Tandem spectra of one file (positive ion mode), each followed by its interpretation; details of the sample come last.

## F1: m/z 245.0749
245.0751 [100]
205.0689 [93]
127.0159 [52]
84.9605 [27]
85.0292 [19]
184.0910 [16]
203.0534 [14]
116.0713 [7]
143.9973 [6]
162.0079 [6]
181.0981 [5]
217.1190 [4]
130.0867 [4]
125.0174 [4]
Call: Small ions: 116.0713 C5H10NO2+, 85.0292 C4H5O2+. RT = 1.6 min

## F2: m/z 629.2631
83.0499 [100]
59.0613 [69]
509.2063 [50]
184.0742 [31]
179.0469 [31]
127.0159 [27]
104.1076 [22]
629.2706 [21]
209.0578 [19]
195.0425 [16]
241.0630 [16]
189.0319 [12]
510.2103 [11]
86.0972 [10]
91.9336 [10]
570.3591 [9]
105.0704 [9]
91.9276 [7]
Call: Small ions: 105.0704 C8H9+, 104.1076 C5H14NO+, 86.0972 C5H12N+, 83.0499 C5H7O+, 59.0613 C2H7N2+. RT = 3.2 min

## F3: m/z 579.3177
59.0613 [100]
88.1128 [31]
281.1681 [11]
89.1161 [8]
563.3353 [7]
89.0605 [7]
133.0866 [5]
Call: Small ions: 89.0605 C4H9O2+, 88.1128 C5H14N+, 59.0613 C2H7N2+. RT = 3.4 min

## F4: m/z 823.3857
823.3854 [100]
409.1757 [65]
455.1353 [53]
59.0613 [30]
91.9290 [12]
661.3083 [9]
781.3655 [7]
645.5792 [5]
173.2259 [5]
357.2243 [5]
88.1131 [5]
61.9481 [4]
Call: Small ions: 88.1131 C5H14N+, 59.0613 C2H7N2+. RT = 4.6 min

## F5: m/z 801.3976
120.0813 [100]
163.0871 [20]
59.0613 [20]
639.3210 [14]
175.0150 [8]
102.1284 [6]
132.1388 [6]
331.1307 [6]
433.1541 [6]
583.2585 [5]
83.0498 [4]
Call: Small ions: 132.1388 C7H18NO+, 120.0813 C8H10N+, 102.1284 C6H16N+, 59.0613 C2H7N2+. RT = 5.0 min

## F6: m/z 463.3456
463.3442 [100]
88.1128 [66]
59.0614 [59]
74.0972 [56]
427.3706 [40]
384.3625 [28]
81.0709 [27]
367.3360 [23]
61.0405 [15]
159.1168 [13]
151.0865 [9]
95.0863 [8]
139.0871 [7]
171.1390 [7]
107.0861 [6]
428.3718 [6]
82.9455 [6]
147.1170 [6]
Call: Mass differences fit HCl to 427.3706. Small ions: 147.1170 C11H15+, 107.0861 C8H11+, 95.0863 C7H11+, 88.1128 C5H14N+, 81.0709 C6H9+, 74.0972 C4H12N+, 59.0614 C2H7N2+. RT = 5.2 min

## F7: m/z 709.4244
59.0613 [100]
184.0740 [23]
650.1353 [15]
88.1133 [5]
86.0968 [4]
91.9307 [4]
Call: Small ions: 88.1133 C5H14N+, 59.0613 C2H7N2+. RT = 6.0 min

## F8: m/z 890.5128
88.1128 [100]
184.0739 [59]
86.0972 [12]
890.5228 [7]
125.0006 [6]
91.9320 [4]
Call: Small ions: 88.1128 C5H14N+, 86.0972 C5H12N+. RT = 6.6 min

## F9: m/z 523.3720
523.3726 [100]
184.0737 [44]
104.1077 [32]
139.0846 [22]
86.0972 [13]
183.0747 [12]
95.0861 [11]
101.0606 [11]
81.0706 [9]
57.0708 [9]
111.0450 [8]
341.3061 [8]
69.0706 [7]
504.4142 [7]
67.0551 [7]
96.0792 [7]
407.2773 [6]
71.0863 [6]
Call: Small ions: 104.1077 C5H14NO+, 95.0861 C7H11+, 86.0972 C5H12N+, 81.0706 C6H9+, 71.0863 C5H11+, 69.0706 C5H9+, 67.0551 C5H7+, 57.0708 C4H9+. RT = 6.7 min

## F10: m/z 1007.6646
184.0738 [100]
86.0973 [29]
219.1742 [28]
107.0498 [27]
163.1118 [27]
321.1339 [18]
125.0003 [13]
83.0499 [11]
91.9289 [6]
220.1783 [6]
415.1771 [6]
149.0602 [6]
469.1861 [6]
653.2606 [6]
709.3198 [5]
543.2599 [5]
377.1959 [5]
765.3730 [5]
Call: Small ions: 86.0973 C5H12N+, 83.0499 C5H7O+. RT = 7.0 min

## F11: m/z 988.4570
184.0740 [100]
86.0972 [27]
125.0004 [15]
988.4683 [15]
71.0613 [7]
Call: Small ions: 86.0972 C5H12N+, 71.0613 C3H7N2+. RT = 7.6 min

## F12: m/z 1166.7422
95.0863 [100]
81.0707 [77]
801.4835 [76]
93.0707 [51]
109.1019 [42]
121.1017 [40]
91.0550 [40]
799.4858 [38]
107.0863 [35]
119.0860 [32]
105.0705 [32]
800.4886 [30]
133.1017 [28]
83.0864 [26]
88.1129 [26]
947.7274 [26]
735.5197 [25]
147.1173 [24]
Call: Small ions: 147.1173 C11H15+, 133.1017 C10H13+, 121.1017 C9H13+, 119.0860 C9H11+, 109.1019 C8H13+, 107.0863 C8H11+, 105.0705 C8H9+, 95.0863 C7H11+, 93.0707 C7H9+, 91.0550 C7H7+, 88.1129 C5H14N+, 83.0864 C6H11+, 81.0707 C6H9+. RT = 14.3 min

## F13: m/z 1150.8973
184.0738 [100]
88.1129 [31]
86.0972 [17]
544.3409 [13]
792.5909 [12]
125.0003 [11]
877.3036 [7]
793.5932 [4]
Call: Small ions: 88.1129 C5H14N+, 86.0972 C5H12N+. RT = 15.2 min

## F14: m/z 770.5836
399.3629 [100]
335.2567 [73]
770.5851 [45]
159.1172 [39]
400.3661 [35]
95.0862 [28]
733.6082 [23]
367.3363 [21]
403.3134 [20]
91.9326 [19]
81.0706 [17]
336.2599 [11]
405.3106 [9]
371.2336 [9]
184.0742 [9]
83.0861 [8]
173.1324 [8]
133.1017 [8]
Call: Small ions: 159.1172 C12H15+, 133.1017 C10H13+, 95.0862 C7H11+, 83.0861 C6H11+, 81.0706 C6H9+. RT = 16.3 min

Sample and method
Species: Homo sapiens
Instrument: Q-Exactive
Preparation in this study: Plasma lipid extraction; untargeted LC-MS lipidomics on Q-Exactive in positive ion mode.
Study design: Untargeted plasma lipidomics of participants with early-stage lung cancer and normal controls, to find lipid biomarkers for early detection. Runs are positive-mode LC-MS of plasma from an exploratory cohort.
Method: positive mode LC-MS, Q-Exactive
Material: plasma
Clinical group: early-stage lung cancer
Project: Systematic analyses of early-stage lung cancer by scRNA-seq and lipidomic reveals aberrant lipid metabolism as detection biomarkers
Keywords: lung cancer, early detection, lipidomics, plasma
